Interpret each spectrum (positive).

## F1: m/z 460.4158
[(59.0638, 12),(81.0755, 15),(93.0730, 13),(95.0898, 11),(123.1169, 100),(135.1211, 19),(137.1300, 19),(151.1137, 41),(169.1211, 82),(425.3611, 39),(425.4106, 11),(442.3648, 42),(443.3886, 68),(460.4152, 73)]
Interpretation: Best ion formula, uncertain: C30H54NO2+. Another ion of the same compound would help confirm this. Retention 5.0 min.

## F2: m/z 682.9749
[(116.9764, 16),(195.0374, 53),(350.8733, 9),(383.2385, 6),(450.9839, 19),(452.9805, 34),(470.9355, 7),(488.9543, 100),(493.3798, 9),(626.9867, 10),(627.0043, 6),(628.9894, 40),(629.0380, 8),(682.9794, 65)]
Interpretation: Reads as inorganic or metal-containing ion. Retention 5.0 min.

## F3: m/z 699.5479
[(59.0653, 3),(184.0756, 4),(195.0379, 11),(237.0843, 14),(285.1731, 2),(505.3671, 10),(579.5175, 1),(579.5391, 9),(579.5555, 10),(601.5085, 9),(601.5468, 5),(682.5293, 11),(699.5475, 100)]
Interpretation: Best ion formula, uncertain: C39H76N2O6P+. A better scan would help confirm this. Retention 5.0 min.
Fragment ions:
184.0756 C12H10NO+
505.3671 C27H54O6P+
601.5085 C34H70N2O4P+ (loss of C5H6O2)
601.5468 C35H74N2O3P+ (loss of C4H2O3)
699.5475 C39H76N2O6P+ precursor

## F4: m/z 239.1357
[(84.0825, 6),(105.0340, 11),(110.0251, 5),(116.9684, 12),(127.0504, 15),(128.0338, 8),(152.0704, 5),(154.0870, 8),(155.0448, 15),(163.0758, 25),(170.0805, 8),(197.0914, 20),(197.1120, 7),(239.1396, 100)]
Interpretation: Not annotated. Retention 5.1 min.

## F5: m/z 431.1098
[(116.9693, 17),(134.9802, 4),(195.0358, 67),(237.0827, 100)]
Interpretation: Ranked ion formulas (unconfirmed): C21H23N2O4S2+ (100% of fragment height). Retention 5.3 min.

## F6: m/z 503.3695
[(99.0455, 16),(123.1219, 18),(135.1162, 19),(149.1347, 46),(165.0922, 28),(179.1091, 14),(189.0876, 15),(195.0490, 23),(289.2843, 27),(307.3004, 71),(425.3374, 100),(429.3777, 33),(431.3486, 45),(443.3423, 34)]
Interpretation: Low-mass fragments fit 165.0922 C10H13O2+, 135.1162 C10H15+. Retention 5.3 min.

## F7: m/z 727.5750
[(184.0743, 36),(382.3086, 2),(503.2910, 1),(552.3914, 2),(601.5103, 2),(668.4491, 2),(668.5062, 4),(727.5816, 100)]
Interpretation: Ranked ion formulas (unconfirmed): C41H80N2O6P+ (81% of fragment height). Retention 5.5 min.

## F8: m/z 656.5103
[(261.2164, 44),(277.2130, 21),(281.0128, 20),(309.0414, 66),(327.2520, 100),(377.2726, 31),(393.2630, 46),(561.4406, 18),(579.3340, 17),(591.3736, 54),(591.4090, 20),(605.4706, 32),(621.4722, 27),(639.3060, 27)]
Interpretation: Losses from the precursor: H2O + NH3 to 621.4722. Retention 5.5 min.

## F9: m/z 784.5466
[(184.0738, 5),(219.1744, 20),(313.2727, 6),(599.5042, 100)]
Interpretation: Best ion formula, uncertain: C43H79NO9P+. Retention 5.6 min.
Fragment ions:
184.0738 C5H15NO4P+
219.1744 C15H23O+
313.2727 C19H37O3+
599.5042 C39H67O4+

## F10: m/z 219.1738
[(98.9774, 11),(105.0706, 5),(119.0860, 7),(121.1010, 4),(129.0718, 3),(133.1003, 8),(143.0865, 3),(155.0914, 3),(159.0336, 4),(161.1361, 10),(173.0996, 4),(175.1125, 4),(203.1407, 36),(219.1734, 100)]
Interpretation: Low-mass fragments fit 121.1010 C9H13+, 119.0860 C9H11+, 105.0706 C8H9+. Retention 5.7 min.

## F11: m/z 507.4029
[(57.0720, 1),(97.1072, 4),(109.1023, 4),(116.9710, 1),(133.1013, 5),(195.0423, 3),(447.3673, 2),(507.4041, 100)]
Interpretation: Best ion formula, uncertain: C31H55O5+. Retention 5.8 min.

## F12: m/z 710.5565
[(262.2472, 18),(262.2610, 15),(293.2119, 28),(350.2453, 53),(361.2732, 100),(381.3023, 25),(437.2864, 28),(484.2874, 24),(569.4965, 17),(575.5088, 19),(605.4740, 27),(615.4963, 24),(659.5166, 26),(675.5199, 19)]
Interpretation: Losses from the precursor: H2O + NH3 to 675.5199. Retention 6.3 min.

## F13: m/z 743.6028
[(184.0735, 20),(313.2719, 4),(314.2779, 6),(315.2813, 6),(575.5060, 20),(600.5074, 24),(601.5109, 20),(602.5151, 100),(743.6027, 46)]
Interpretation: Likely the lipid SM 37:2;O2 (C42H83N2O6P, [M+H]+). A better scan would help confirm this. Retention 6.4 min.
Fragment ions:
184.0735 C5H15NO4P+
743.6027 C42H84N2O6P+ precursor

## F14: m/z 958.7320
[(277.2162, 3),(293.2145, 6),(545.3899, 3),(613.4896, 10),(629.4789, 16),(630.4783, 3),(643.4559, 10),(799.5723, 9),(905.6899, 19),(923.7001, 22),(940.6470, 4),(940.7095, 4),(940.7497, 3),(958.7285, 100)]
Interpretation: Losses from the precursor: H2O + NH3 to 923.7001. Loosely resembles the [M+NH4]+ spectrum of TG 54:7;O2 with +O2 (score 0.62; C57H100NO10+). Retention 6.4 min.

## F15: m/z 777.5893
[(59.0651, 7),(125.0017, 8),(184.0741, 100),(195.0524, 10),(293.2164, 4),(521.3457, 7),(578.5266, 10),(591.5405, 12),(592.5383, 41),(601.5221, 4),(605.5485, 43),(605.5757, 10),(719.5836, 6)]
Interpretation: Ion C45H82N2O6P+, likely [M+H]+ of C45H81N2O6P; structure open. Retention 6.4 min.
Fragment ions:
184.0741 C5H15NO4P+
195.0524 C5H12N2O4P+
719.5836 C43H80N2O4P+ (loss of C2H2O2)

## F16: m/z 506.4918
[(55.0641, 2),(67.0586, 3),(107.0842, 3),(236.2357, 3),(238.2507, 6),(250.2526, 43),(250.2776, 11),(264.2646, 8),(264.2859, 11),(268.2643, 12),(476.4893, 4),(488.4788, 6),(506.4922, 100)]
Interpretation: Tentatively the lipid Cer 33:1;O2 (C33H65NO3, [M+H-H2O]+). A better scan would help confirm this. Retention 6.6 min.
Fragment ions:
250.2526 C17H32N+
268.2643 C17H34NO+
506.4922 C33H64NO2+ precursor

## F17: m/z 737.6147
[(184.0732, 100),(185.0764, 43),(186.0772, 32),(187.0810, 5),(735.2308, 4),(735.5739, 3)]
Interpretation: Tentatively the lipid PC O-32:0 (C40H82NO7P, [M+NH4]+). Retention 6.6 min.
Fragment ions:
184.0732 C5H15NO4P+

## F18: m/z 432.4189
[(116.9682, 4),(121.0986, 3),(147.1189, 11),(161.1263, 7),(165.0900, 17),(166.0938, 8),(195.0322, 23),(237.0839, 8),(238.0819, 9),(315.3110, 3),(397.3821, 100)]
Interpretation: Losses from the precursor: H2O + NH3 to 397.3821. Ranked ion formulas (unconfirmed): C29H54NO+ (24% of fragment height). Retention 6.6 min.

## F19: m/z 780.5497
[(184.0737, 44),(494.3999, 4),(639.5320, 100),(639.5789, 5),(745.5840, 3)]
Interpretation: Ion formula C44H79NO8P+; adduct and structure open. Retention 6.8 min.

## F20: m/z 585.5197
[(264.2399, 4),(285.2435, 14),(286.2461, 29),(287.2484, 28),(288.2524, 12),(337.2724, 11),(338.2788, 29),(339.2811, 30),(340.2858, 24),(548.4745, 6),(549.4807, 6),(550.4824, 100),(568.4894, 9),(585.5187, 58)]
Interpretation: Losses from the precursor: H2O + NH3 to 550.4824. Ranked ion formulas (unconfirmed): C34H69N2O5+ (44% of fragment height). The first would be C34H65NO5 as [M+NH4]+. If C34H69N2O5+: main product ions: 550.4824 C34H64NO4+, 340.2858 C20H38NO3+, 287.2484 C19H31N2+, 285.2435 C17H33O3+. Retention 7.0 min.

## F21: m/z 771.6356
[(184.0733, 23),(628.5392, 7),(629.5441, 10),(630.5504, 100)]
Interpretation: Tentatively the lipid SM 39:2;O2 (C44H87N2O6P, [M+H]+). Retention 7.0 min.
Fragment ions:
184.0733 C5H15NO4P+

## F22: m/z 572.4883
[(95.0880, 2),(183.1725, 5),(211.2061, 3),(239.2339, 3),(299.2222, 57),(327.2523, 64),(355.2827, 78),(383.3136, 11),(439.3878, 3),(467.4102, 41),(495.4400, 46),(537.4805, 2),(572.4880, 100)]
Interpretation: Ion C33H66NO6+, likely [M+NH4]+ of C33H62O6; structure open. Likely class: Glycerolipids. Retention 7.3 min.
Fragment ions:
211.2061 C14H27O+
299.2222 C17H31O4+
327.2523 C19H35O4+
355.2827 C21H39O4+
383.3136 C23H43O4+
467.4102 C29H55O4+
495.4400 C31H59O4+ (loss of C2H7NO2)
572.4880 C33H66NO6+ precursor

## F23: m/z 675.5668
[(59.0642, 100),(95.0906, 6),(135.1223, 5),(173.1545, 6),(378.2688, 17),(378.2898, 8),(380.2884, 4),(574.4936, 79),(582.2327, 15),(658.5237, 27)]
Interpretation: Best ion formula, uncertain: C41H75N2O5+. Another ion of the same compound would help confirm this. Retention 7.3 min.

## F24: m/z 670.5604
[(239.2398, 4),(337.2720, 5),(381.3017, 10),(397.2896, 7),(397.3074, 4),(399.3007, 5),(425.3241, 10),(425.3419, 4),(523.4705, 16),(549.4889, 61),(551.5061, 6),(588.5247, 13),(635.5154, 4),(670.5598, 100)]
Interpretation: Best ion formula, uncertain: C39H76NO7+. Retention 7.4 min.
Fragment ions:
337.2720 C21H37O3+
381.3017 C23H41O4+
425.3241 C25H45O5+
523.4705 C33H63O4+
549.4889 C35H65O4+
551.5061 C35H67O4+
670.5598 C39H76NO7+ precursor

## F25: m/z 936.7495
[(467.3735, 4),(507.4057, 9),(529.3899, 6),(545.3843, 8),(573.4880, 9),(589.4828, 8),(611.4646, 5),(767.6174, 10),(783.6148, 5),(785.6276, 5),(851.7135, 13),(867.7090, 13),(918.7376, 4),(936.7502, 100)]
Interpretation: Losses from the precursor: H2O to 918.7376. Retention 7.5 min.

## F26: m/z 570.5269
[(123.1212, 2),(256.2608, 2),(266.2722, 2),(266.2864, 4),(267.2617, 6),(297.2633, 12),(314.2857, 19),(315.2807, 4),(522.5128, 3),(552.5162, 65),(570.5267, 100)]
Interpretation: Losses from the precursor: H2O to 552.5162. Ranked ion formulas (unconfirmed): C38H68NO2+ (44% of fragment height); C35H72NO2S+ (37% of fragment height). The first would be C38H67NO2 as [M+H]+. If C38H68NO2+: fragments: 552.5162 C38H66NO+, 314.2857 C22H36N+. Retention 7.5 min.

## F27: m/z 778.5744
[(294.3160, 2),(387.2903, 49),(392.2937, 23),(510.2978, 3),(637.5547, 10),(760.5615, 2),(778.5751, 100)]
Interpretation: Tentatively the lipid PE O-40:6 (C45H80NO7P, [M+H]+). Retention 7.5 min.
Fragment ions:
387.2903 C25H39O3+
510.2978 C27H45NO6P+
760.5615 C45H79NO6P+ (loss of H2O)
778.5751 C45H81NO7P+ precursor

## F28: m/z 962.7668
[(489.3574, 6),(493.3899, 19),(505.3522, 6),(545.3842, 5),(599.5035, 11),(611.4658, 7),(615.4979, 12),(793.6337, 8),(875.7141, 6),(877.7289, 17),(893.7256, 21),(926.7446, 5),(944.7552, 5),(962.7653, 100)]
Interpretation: Losses from the precursor: H2O to 944.7552, 2 H2O to 926.7446. Retention 7.7 min.

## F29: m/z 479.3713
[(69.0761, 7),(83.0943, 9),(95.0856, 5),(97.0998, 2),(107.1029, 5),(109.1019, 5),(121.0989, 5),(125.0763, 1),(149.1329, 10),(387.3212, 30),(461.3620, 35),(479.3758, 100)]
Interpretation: Losses from the precursor: H2O to 461.3620. Low-mass fragments fit 149.1329 C11H17+, 109.1019 C8H13+, 95.0856 C7H11+. Ranked ion formulas (unconfirmed): C24H51N2O7+ (60% of fragment height). Retention 7.7 min.

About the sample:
Species named by the depositors: Homo sapiens/Rattus norvegicus
Study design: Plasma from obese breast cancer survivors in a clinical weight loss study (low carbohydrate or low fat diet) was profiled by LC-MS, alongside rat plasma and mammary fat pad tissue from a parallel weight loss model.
Method: QTOF positive mode
Title: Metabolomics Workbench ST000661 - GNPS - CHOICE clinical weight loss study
